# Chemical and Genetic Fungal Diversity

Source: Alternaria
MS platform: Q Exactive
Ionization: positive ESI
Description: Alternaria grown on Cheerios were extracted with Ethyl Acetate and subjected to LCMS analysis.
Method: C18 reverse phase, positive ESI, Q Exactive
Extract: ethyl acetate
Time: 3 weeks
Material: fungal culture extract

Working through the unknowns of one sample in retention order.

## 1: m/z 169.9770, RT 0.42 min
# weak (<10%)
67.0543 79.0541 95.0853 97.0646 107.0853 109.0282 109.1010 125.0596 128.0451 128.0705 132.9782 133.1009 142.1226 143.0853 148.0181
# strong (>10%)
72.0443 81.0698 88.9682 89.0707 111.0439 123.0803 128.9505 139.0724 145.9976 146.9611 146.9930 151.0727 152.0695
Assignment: Probably not a sample metabolite as such: iron adduct ion, FeC4H6N2O2+. Confidence 0.95.

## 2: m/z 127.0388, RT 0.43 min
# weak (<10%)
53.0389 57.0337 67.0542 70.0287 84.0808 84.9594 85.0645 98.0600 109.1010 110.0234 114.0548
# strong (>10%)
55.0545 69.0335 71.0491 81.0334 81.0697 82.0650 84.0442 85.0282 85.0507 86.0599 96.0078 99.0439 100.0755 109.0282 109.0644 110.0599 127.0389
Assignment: Losses from the precursor: H2O to 109.0282, CO to 99.0439, C2H2O to 85.0282, CH2O2 to 81.0334. Small ions: 109.0282 C6H5O2+, 99.0439 C5H7O2+, 96.0078 C4H2NO2+, 85.0282 C4H5O2+, 81.0334 C5H5O+, 71.0491 C4H7O+, 70.0287 C3H4NO+, 69.0335 C4H5O+, 67.0542 C5H7+, 57.0337 C3H5O+, 55.0545 C4H7+, 53.0389 C4H5+. No formula scored well. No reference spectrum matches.

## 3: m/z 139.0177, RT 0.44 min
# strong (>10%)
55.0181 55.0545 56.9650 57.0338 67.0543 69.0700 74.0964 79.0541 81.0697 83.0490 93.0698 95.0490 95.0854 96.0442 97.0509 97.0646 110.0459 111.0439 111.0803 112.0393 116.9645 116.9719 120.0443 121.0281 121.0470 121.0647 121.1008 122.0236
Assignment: Small ions: 57.0338 C3H5O+, 55.0545 C4H7+. No formula scored well. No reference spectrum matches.

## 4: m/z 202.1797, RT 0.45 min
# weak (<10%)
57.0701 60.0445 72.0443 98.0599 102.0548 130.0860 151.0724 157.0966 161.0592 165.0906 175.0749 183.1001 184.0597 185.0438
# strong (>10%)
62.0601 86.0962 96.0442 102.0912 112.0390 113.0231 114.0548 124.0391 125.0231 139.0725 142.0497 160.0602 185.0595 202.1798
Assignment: Best ion formula, uncertain: C11H24NO2+.

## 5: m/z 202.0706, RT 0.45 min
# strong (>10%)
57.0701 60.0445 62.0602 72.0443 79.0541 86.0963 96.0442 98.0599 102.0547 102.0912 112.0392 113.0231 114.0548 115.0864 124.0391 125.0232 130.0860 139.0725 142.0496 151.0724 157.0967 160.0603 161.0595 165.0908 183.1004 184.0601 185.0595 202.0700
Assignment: Best ion formula, uncertain: C8H12NO5+. Confidence 0.79.
Chance of each structure for C8H13NO6 [M+H-H2O]+: CC(=O)NC1C(=O)OC(CO)C(O)C1O, p=17%; other, p=83%
Peak assignments: 202.0700 C8H12NO5+ (precursor); 184.0601 C8H10NO4+ loss of H2O; 160.0603 C6H10NO4+ loss of C2H2O; 142.0496 C6H8NO3+ loss of C2H4O2; 130.0860 C6H12NO2+ loss of C2O3; 125.0232 C6H5O3+ loss of C2H7NO2; 124.0391 C6H6NO2+ loss of C2H6O3; 114.0548 C5H8NO2+ loss of C3H4O3; 113.0231 C5H5O3+ loss of C3H7NO2; 112.0392 C5H6NO2+ loss of C3H6O3; 102.0912 C5H12NO+ loss of C3O4; 102.0547 C4H8NO2+ loss of C4H4O3; 98.0599 C5H8NO+ loss of C3H4O4; 96.0442 C5H6NO+ loss of C3H6O4; 86.0963 C5H12N+ loss of C3O5; 79.0541 C6H7+ loss of C2H5NO5; 72.0443 C3H6NO+ loss of C5H6O4; 62.0602 C2H8NO+ loss of C6H4O4; 60.0445 C2H6NO+ loss of C6H6O4; 57.0701 C4H9+ loss of C4H3NO5

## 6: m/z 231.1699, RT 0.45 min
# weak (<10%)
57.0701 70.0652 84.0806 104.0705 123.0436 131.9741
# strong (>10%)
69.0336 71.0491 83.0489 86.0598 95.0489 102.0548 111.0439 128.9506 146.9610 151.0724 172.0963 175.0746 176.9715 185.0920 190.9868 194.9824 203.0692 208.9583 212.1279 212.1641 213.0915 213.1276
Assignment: Composition C11H23N2O3+; not identified further. This scan alone may not settle the call.

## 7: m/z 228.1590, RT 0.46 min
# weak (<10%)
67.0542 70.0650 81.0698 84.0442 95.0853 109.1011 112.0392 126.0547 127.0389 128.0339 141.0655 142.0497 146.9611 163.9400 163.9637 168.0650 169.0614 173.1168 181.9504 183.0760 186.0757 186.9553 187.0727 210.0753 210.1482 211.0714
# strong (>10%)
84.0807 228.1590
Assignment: Best ion formula, uncertain: C12H22NO3+. This scan alone may not settle the call. Confidence 0.88.
Peak assignments: 228.1590 C12H22NO3+ (precursor); 210.1482 C12H20NO2+ loss of H2O; 173.1168 C9H17O3+ loss of C3H5N; 142.0497 C6H8NO3+ loss of C6H14; 128.0339 C5H6NO3+ loss of C7H16; 127.0389 C6H7O3+ loss of C6H15N; 126.0547 C6H8NO2+ loss of C6H14O; 112.0392 C5H6NO2+ loss of C7H16O; 109.1011 C8H13+ loss of C4H9NO3; 95.0853 C7H11+ loss of C5H11NO3; 84.0807 C5H10N+ loss of C7H12O3; 84.0442 C4H6NO+ loss of C8H16O2; 81.0698 C6H9+ loss of C6H13NO3; 70.0650 C4H8N+ loss of C8H14O3; 67.0542 C5H7+ loss of C7H15NO3

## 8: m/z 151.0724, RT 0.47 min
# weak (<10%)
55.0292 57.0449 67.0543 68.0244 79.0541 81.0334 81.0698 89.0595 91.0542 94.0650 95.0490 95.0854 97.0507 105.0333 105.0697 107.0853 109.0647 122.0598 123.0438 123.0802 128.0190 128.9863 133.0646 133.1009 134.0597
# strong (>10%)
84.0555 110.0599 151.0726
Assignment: Composition C7H12NaO2+; not identified further. Another ion of the same compound would help confirm this.

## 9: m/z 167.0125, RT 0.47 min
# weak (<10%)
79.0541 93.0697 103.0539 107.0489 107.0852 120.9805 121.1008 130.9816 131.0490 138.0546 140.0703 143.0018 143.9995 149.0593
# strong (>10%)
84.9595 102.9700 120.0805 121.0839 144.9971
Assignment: Reads as inorganic or metal-containing ion. This scan alone may not settle the call. Confidence 0.78.

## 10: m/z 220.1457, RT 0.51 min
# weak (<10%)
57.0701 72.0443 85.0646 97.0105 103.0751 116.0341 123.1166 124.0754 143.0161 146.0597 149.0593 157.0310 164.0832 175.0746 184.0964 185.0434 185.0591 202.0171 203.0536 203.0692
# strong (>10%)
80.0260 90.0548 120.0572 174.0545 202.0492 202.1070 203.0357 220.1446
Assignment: Likely formula C11H22ClNO ([M+H]+, ion C11H23ClNO+).

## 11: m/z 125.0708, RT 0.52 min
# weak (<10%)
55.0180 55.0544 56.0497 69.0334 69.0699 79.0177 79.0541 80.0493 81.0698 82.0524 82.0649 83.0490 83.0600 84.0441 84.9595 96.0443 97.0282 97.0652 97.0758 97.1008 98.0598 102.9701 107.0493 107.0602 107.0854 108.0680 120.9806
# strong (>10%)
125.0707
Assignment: Likely formula C6H8N2O ([M+H]+, ion C6H9N2O+). Confidence 0.81.
Peak assignments: 125.0707 C6H9N2O+ (precursor); 108.0680 C6H8N2+•; 107.0602 C6H7N2+ loss of H2O; 98.0598 C5H8NO+ loss of HCN; 97.0758 C5H9N2+ loss of CO; 96.0443 C5H6NO+ loss of CH3N; 84.0441 C4H6NO+ loss of C2H3N; 83.0600 C4H7N2+ loss of C2H2O; 83.0490 C5H7O+ loss of CH2N2; 82.0649 C5H8N+ loss of HNCO; 80.0493 C5H6N+ loss of CH3NO; 79.0177 C5H3O+ loss of CH6N2; 69.0699 C5H9+ loss of CN2O; 69.0334 C4H5O+ loss of C2H4N2; 56.0497 C3H6N+ loss of C3H3NO; 55.0544 C4H7+ loss of C2H2N2O; 55.0180 C3H3O+ loss of C3H6N2

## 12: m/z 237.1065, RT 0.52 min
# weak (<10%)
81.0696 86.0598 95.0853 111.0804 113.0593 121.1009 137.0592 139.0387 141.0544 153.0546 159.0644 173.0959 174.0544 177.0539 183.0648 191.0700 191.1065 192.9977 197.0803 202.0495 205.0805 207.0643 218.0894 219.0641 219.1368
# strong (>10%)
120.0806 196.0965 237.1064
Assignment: Losses from the precursor: CH4O to 205.0805. Small ions: 121.1009 C9H13+, 120.0806 C8H10N+, 111.0804 C7H11O+, 95.0853 C7H11+, 86.0598 C4H8NO+, 81.0696 C6H9+. Often a marker: 120.0806 (phenylalanine immonium); isomers are possible. No formula scored well. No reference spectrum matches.

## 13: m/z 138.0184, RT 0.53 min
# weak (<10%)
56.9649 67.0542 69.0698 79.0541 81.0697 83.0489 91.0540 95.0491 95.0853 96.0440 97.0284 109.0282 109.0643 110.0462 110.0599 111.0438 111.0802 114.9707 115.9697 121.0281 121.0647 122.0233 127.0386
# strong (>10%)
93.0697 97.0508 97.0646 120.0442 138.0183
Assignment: Best ion formula, uncertain: C6H4NO3+. May be an in-source fragment.

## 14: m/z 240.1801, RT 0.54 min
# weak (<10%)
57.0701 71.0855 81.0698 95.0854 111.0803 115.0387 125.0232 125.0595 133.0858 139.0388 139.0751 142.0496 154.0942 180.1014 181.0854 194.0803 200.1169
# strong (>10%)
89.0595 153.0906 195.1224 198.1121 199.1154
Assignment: Best ion formula, uncertain: C10H26NO5+. This scan alone may not settle the call. Some main peaks are unassigned, so the spectrum may be mixed.

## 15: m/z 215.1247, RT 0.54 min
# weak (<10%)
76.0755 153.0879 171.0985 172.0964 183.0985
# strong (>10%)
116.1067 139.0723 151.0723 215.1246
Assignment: Tentatively 2-N,4-N-bis(methoxymethyl)-1,3,5-triazine-2,4,6-triamine, COCNc1nc(N)nc(NCOC)n1 (C7H14N6O2, [M+H]+). Class: Triazines. Confidence 0.67.
Chance of each structure for C7H14N6O2 [M+H]+: 2-N,4-N-bis(methoxymethyl)-1,3,5-triazine-2,4,6-triamine, COCNc1nc(N)nc(NCOC)n1, p=67%; 2-N,2-N-bis(methoxymethyl)-1,3,5-triazine-2,4,6-triamine, COCN(COC)c1nc(N)nc(N)n1, p=10%; other, p=23%
Peak assignments: 215.1246 C7H15N6O2+ (precursor); 183.0985 C6H11N6O+ loss of CH4O; 76.0755 C3H10NO+ loss of C4H5N5O

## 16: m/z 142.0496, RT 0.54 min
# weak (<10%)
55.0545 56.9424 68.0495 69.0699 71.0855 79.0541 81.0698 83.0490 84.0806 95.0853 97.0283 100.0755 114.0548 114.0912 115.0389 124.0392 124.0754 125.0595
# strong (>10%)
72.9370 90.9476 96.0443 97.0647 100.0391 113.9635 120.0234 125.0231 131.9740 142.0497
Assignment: Composition C6H8NO3+; not identified further. This scan alone may not settle the call.

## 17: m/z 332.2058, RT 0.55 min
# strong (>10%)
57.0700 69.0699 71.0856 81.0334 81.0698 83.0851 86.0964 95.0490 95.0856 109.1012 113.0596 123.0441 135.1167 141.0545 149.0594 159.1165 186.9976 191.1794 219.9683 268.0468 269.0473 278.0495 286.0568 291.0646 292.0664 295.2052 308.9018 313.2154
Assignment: Best ion formula, uncertain: C16H30NO6+. This scan alone may not settle the call. Confidence 0.77.
Peak assignments: 191.1794 C14H23+ loss of C2H7NO6; 159.1165 C12H15+ loss of C4H15NO6; 149.0594 C9H9O2+ loss of C7H21NO4; 141.0545 C7H9O3+ loss of C9H21NO3; 135.1167 C10H15+ loss of C6H15NO6; 123.0441 C7H7O2+; 113.0596 C6H9O2+; 109.1012 C8H13+; 95.0856 C7H11+; 95.0490 C6H7O+; 83.0851 C6H11+; 81.0698 C6H9+; 81.0334 C5H5O+; 71.0856 C5H11+; 69.0699 C5H9+; 57.0700 C4H9+

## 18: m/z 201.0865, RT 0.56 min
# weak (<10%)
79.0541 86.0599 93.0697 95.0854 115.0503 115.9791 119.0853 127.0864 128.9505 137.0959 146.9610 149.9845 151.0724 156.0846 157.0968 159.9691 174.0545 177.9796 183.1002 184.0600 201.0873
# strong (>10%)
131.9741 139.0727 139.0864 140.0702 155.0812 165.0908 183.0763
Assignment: Likely formula C8H12N2O4 ([M+H]+, ion C8H13N2O4+). Confidence 0.76.
Peak assignments: 201.0873 C8H13N2O4+ (precursor); 184.0600 C8H10NO4+ loss of NH3; 183.0763 C8H11N2O3+ loss of H2O; 157.0968 C7H13N2O2+ loss of CO2; 155.0812 C7H11N2O2+ loss of CH2O2; 140.0702 C7H10NO2+ loss of CH3NO2; 139.0864 C7H11N2O+ loss of CH2O3; 127.0864 C6H11N2O+ loss of C2H2O3; 86.0599 C4H8NO+ loss of C4H5NO3

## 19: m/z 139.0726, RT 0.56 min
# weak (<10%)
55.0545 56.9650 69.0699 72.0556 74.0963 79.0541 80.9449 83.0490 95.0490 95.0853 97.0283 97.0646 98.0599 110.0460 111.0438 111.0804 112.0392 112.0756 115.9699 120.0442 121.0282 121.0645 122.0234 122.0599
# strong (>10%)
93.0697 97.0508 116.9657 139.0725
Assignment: Composition C4H7N6+; not identified further. This scan alone may not settle the call.
